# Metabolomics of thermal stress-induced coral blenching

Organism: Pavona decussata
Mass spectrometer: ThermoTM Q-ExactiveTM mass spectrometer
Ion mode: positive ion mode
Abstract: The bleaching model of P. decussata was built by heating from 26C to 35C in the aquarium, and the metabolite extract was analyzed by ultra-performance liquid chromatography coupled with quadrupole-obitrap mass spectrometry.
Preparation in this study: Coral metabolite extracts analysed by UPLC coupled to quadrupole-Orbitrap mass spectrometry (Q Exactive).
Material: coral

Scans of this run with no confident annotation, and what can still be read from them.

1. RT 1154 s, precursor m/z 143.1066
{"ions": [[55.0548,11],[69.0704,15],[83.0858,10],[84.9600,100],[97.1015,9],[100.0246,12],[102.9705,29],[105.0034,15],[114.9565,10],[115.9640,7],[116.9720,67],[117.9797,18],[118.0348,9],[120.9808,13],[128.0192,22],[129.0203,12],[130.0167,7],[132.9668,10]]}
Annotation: C8H15O2+; most likely C8H14O2 as [M+H]+. No structure assigned. Some main peaks are unassigned, so the spectrum may be mixed.

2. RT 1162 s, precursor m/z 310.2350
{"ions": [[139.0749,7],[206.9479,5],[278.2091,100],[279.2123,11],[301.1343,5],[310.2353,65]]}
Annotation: Tentative composition C16H33NNaO3+.
Peak formulas, by exact mass: 310.2353 precursor | 278.2091 C15H29NNaO2+ (loss of CH4O) | 139.0749 C8H11O2+

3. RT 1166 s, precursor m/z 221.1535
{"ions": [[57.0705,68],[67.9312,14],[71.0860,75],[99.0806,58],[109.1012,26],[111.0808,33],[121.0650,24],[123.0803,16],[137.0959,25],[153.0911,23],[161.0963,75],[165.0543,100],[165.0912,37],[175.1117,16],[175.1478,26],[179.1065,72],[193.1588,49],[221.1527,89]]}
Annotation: Composition C14H21O2+; not identified further.
Peak formulas, by exact mass: 221.1527 precursor | 193.1588 C13H21O+ (loss of CO) | 179.1065 C11H15O2+ (loss of C3H6) | 175.1478 C13H19+ (loss of CH2O2) | 175.1117 C12H15O+ (loss of C2H6O) | 165.0912 C10H13O2+ (loss of C4H8) | 161.0963 C11H13O+ (loss of C3H8O) | 153.0911 C9H13O2+ (loss of C5H8) | 137.0959 C9H13O+ (loss of C5H8O) | 123.0803 C8H11O+ (loss of C6H10O) | 121.0650 C8H9O+ | 111.0808 C7H11O+ | 109.1012 C8H13+ | 99.0806 C6H11O+ | 71.0860 C5H11+ | 57.0705 C4H9+

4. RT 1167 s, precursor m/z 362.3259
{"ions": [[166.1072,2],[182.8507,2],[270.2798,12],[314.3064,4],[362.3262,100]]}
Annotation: Tentative composition C20H44NO4+.
Peak formulas, by exact mass: 362.3262 precursor | 314.3064 C19H40NO2+ (loss of CH4O2) | 270.2798 C17H36NO+ (loss of C3H8O3) | 166.1072 C6H16NO4+
Chance of each structure for C20H43NO4 [M+H]+: 3-[2,3-dihydroxypropyl(tetradecyl)amino]propane-1,2-diol, CCCCCCCCCCCCCCN(CC(O)CO)CC(O)CO, p=24% | CC(C)CCCCCCCCCCCN(CC(O)CO)CC(O)CO, p=5% | something else, p=71%

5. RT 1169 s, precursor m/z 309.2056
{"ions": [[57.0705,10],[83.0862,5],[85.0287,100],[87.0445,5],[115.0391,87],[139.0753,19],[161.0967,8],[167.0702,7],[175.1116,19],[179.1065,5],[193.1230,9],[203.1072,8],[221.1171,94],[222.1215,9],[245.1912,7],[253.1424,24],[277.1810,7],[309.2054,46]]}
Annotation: C18H29O4+; most likely C18H28O4 as [M+H]+. No structure assigned.
Peak formulas, by exact mass: 309.2054 precursor | 277.1810 C17H25O3+ (loss of CH4O) | 245.1912 C17H25O+ (loss of CH2O2 + H2O) | 221.1171 C13H17O3+ (loss of C5H12O) | 193.1230 C12H17O2+ | 179.1065 C11H15O2+ | 175.1116 C12H15O+ | 167.0702 C9H11O3+ | 161.0967 C11H13O+ | 139.0753 C8H11O2+ | 115.0391 C5H7O3+ | 87.0445 C4H7O2+ | 85.0287 C4H5O2+ | 83.0862 C6H11+ | 57.0705 C4H9+

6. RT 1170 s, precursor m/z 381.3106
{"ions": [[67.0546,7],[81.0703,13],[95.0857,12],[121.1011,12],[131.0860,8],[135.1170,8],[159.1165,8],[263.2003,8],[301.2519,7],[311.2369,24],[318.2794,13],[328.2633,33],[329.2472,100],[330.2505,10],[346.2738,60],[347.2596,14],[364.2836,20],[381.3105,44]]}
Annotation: Tentative composition C22H41N2O3+. The call may need more than this one scan.

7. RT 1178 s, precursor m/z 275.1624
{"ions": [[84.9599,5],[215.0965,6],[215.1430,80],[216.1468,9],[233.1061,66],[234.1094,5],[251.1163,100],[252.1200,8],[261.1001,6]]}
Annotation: Composition C15H24NaO3+; not identified further. This ion alone may not settle the call.

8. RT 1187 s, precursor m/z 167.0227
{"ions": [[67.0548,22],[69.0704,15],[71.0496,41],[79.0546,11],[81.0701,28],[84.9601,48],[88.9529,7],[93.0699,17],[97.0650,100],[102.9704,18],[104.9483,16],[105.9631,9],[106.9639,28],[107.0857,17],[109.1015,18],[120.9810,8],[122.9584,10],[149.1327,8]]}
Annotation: Reads as inorganic or metal-containing ion. A better scan would help confirm this.

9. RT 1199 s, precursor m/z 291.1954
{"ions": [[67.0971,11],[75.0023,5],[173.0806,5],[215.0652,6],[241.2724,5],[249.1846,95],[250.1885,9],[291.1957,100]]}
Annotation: Tentative composition C18H27O3+.
Peak formulas, by exact mass: 291.1957 precursor | 249.1846 C16H25O2+ (loss of C2H2O)
Chance of each structure for C18H26O3 [M+H]+: [3-ethyl-4-methoxy-5-(1-methylcyclohexyl)phenyl] acetate, CCc1cc(OC(C)=O)cc(C2(C)CCCCC2)c1OC, p=6% | COc1cc(C)c(OC(C)=O)c2c1C(C)CCC2C(C)C, p=5% | something else, p=89%

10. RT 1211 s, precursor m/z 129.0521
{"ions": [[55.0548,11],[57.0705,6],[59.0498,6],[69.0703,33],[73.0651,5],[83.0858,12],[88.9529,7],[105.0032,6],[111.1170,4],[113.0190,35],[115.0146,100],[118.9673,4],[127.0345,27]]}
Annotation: Tentative composition C4H10NaO3+. The call may need more than this one scan. Some main peaks are unassigned, so the spectrum may be mixed.

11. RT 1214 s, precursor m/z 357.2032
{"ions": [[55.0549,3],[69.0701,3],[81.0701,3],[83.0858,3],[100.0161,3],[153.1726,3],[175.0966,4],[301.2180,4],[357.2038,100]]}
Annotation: Tentative composition C20H30NaO4+.
Peak formulas, by exact mass: 357.2038 precursor | 175.0966 C8H15O4+ | 83.0858 C6H11+ | 81.0701 C6H9+ | 69.0701 C5H9+ | 55.0549 C4H7+

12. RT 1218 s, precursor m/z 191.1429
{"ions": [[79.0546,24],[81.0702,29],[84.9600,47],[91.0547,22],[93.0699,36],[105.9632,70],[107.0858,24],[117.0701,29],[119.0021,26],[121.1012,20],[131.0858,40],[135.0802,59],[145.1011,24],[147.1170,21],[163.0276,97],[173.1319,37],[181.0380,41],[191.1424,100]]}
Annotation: Composition C13H19O+; not identified further.
Peak formulas, by exact mass: 191.1424 precursor | 173.1319 C13H17+ (loss of H2O) | 147.1170 C11H15+ (loss of C2H4O) | 145.1011 C11H13+ (loss of C2H6O) | 135.0802 C9H11O+ (loss of C4H8) | 131.0858 C10H11+ (loss of C3H8O) | 121.1012 C9H13+ (loss of C4H6O) | 117.0701 C9H9+ (loss of C4H10O) | 107.0858 C8H11+ (loss of C5H8O) | 93.0699 C7H9+ (loss of C6H10O) | 91.0547 C7H7+ | 81.0702 C6H9+ | 79.0546 C6H7+
Chance of each structure for C13H18O [M+H]+: 5-hexa-1,5-dien-2-yl-2-methylcyclohex-2-en-1-one, C=CCCC(=C)C1CC=C(C)C(=O)C1, p=7% | 15-nor-Prezizaan-7-one, C=C1C(=O)C2CCC(C)C23CCC1C3, p=5% | something else, p=88%

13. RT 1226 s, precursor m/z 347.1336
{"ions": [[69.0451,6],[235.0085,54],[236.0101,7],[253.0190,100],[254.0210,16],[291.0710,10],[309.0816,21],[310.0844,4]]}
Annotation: Precursor loses C4H8 to 291.0710. Small ions: 69.0451 C3H5N2+. No formula scored well. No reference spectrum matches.

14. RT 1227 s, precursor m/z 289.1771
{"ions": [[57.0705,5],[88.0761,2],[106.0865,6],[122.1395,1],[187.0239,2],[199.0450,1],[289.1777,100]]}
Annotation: Small ions: 106.0865 C4H12NO2+, 88.0761 C4H10NO+, 57.0705 C4H9+. No formula scored well. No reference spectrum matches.

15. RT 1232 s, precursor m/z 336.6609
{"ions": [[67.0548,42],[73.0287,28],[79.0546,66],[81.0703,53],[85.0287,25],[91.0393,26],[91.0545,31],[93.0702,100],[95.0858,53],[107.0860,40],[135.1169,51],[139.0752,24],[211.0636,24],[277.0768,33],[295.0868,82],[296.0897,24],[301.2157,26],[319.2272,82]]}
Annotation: Small ions: 135.1169 C10H15+, 107.0860 C8H11+, 95.0858 C7H11+, 93.0702 C7H9+, 91.0545 C7H7+, 91.0393 C3H7O3+, 85.0287 C4H5O2+, 81.0703 C6H9+, 79.0546 C6H7+, 73.0287 C3H5O2+, 67.0548 C5H7+. Possible markers: 91.0545 (benzyl or tropylium). No formula scored well. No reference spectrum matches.

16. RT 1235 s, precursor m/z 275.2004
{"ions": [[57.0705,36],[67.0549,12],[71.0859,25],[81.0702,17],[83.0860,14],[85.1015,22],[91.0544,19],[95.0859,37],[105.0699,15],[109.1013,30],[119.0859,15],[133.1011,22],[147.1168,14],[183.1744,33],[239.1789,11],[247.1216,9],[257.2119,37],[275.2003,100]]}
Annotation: Tentative composition C18H27O2+.
Peak formulas, by exact mass: 275.2003 precursor | 183.1744 C12H23O+ (loss of C6H4O) | 147.1168 C11H15+ | 133.1011 C10H13+ | 119.0859 C9H11+ | 109.1013 C8H13+ | 105.0699 C8H9+ | 95.0859 C7H11+ | 91.0544 C7H7+ | 85.1015 C6H13+ | 83.0860 C6H11+ | 81.0702 C6H9+ | 71.0859 C5H11+ | 67.0549 C5H7+ | 57.0705 C4H9+

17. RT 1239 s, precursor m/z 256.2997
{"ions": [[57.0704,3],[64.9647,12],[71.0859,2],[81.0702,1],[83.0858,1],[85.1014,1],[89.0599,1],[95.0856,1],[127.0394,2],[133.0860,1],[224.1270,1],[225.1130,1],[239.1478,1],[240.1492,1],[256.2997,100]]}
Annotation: Tentative composition C17H38N+.

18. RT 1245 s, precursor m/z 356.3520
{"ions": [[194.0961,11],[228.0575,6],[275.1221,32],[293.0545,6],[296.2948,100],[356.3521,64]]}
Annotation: Tentative composition C22H46NO2+.
Peak formulas, by exact mass: 356.3521 precursor | 296.2948 C19H38NO+ (loss of C3H8O)

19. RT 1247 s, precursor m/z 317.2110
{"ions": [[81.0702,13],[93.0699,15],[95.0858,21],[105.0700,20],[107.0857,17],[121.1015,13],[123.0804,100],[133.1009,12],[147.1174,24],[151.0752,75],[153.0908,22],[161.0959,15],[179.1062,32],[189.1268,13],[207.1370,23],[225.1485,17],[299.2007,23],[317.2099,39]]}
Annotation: C20H29O3+; most likely C20H28O3 as [M+H]+. No structure assigned.
Peak formulas, by exact mass: 317.2099 precursor | 299.2007 C20H27O2+ (loss of H2O) | 225.1485 C13H21O3+ (loss of C7H8) | 189.1268 C13H17O+ | 179.1062 C11H15O2+ | 161.0959 C11H13O+ | 153.0908 C9H13O2+ | 151.0752 C9H11O2+ | 147.1174 C11H15+ | 133.1009 C10H13+ | 123.0804 C8H11O+ | 121.1015 C9H13+ | 107.0857 C8H11+ | 105.0700 C8H9+ | 95.0858 C7H11+ | 93.0699 C7H9+ | 81.0702 C6H9+

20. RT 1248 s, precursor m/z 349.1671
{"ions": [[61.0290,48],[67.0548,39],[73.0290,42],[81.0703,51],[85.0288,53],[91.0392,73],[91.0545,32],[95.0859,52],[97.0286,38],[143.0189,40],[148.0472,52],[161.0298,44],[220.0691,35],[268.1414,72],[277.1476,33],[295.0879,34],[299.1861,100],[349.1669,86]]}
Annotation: Small ions: 97.0286 C5H5O2+, 95.0859 C7H11+, 91.0545 C7H7+, 91.0392 C3H7O3+, 85.0288 C4H5O2+, 81.0703 C6H9+, 73.0290 C3H5O2+, 67.0548 C5H7+, 61.0290 C2H5O2+. Possible markers: 91.0545 (benzyl or tropylium). No formula scored well. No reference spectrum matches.

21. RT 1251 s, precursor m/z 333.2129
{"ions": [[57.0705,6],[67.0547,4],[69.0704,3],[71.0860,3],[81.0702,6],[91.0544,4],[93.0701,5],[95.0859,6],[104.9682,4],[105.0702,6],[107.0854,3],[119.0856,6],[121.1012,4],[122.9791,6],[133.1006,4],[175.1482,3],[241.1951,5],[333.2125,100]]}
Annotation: Small ions: 121.1012 C9H13+, 119.0856 C9H11+, 107.0854 C8H11+, 105.0702 C8H9+, 95.0859 C7H11+, 93.0701 C7H9+, 91.0544 C7H7+, 81.0702 C6H9+, 71.0860 C5H11+, 69.0704 C5H9+, 67.0547 C5H7+, 57.0705 C4H9+. Possible markers: 91.0544 (benzyl or tropylium). No formula scored well. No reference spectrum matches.

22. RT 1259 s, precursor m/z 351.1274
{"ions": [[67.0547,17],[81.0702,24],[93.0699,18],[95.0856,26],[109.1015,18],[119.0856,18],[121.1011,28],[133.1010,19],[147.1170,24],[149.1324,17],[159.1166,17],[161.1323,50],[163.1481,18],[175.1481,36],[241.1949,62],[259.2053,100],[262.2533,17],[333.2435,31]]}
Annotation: Small ions: 163.1481 C12H19+, 161.1323 C12H17+, 159.1166 C12H15+, 149.1324 C11H17+, 147.1170 C11H15+, 133.1010 C10H13+, 121.1011 C9H13+, 119.0856 C9H11+, 109.1015 C8H13+, 95.0856 C7H11+, 93.0699 C7H9+, 81.0702 C6H9+, 67.0547 C5H7+. No formula scored well. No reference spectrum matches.

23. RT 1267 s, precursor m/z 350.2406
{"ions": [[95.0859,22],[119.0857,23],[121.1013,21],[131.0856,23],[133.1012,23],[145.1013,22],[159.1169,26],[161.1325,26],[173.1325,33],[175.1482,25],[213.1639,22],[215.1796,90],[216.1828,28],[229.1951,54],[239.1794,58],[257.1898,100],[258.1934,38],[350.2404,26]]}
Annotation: Composition C21H33O4+; not identified further. The selected precursor is its M+1 isotope peak.

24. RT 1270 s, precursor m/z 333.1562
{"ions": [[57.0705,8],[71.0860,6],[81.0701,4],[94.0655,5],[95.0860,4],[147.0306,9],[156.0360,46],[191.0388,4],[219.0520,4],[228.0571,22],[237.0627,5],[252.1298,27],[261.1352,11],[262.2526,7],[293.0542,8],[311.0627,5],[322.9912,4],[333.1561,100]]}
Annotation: Small ions: 95.0860 C7H11+, 94.0655 C6H8N+, 81.0701 C6H9+, 71.0860 C5H11+, 57.0705 C4H9+. No formula scored well. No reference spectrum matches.

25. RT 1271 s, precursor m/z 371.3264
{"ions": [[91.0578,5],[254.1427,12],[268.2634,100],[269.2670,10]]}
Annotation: Ranked ion formulas (unconfirmed): C21H43N2O3+ (score 0.52, explains 41%). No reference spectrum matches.
